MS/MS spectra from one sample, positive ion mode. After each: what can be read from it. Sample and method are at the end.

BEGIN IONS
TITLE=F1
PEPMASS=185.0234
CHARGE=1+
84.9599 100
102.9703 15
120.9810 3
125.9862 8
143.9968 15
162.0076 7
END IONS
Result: Probably not a sample metabolite as such: calcium adduct ion, CaC5H9N2O3+. Retention 0.9 min.

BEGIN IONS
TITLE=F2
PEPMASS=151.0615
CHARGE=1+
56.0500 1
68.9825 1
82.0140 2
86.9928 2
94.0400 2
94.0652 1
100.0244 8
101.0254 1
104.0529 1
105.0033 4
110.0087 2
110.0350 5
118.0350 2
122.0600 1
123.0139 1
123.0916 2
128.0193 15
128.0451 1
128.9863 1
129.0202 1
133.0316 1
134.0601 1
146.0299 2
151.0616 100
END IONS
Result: Tentative composition C6H7N4O+. This spectrum alone may not be enough to confirm it. Retention 0.4 min.

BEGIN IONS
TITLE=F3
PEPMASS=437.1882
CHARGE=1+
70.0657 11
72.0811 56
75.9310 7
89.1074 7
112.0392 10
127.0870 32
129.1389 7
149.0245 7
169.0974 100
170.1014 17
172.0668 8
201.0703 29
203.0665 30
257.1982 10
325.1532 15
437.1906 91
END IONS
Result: Tentative composition C16H29N4O10+. This ion alone may not settle the call. Retention 0.4 min.
Assigned peaks: 437.1906 C16H29N4O10+ (precursor); 257.1982 C12H25N4O2+; 203.0665 C7H11N2O5+; 169.0974 C8H13N2O2+; 149.0245 C8H5O3+; 129.1389 C7H17N2+; 127.0870 C6H11N2O+; 112.0392 C5H6NO2+; 89.1074 C4H13N2+; 72.0811 C4H10N+; 70.0657 C4H8N+

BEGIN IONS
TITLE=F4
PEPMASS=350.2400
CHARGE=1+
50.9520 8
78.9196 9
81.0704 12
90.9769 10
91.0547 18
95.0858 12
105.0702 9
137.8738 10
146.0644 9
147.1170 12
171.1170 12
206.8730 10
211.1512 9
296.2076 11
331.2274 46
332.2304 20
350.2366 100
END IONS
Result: Precursor loses 3 H2O to 296.2076. Fragments with one fitting formula: 147.1170 C11H15+, 105.0702 C8H9+, 95.0858 C7H11+, 91.0547 C7H7+, 81.0704 C6H9+. No formula scored well. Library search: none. Retention 3.0 min.

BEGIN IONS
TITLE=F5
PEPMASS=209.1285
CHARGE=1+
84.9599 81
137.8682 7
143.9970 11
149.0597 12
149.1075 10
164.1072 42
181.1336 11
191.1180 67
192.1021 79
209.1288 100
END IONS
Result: Ion formula C11H17N2O2+; adduct and structure open. Retention 0.9 min.
Assigned peaks: 209.1288 C11H17N2O2+ (precursor); 192.1021 C11H14NO2+ (loss of NH3); 191.1180 C11H15N2O+ (loss of H2O); 181.1336 C10H17N2O+ (loss of CO); 164.1072 C10H14NO+ (loss of CH3NO); 149.1075 C9H13N2+ (loss of C2H4O2); 149.0597 C9H9O2+ (loss of C2H8N2)

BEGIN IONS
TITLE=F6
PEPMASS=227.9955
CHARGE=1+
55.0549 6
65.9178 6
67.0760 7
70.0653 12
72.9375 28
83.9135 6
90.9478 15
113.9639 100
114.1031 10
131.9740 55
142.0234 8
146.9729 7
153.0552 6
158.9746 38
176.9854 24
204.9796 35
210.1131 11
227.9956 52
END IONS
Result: Likely inorganic or metal-containing ion. Retention 0.4 min.

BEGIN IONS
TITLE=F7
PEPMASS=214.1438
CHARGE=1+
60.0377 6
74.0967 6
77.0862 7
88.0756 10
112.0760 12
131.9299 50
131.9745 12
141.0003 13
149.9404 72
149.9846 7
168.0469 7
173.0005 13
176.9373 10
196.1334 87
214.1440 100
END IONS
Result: Ion formula C11H20NO3+; adduct and structure open. This scan alone may not settle the call. Retention 2.6 min.

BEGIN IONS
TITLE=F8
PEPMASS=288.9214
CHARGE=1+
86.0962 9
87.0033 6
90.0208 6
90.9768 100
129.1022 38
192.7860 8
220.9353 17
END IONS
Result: Likely inorganic or metal-containing ion. Retention 2.1 min.

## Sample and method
Sample origin: Rattus norvegicus
Acquired on: Q Exactive
Preparation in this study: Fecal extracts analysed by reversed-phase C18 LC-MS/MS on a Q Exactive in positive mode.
Treatment: control diet
Setting: chronic disruption of rhythms
Material: feces
Title: ONR Primary - Rat - fecal
Keywords: ONR, Stool, metabolomics, sleep, GNPS
MassIVE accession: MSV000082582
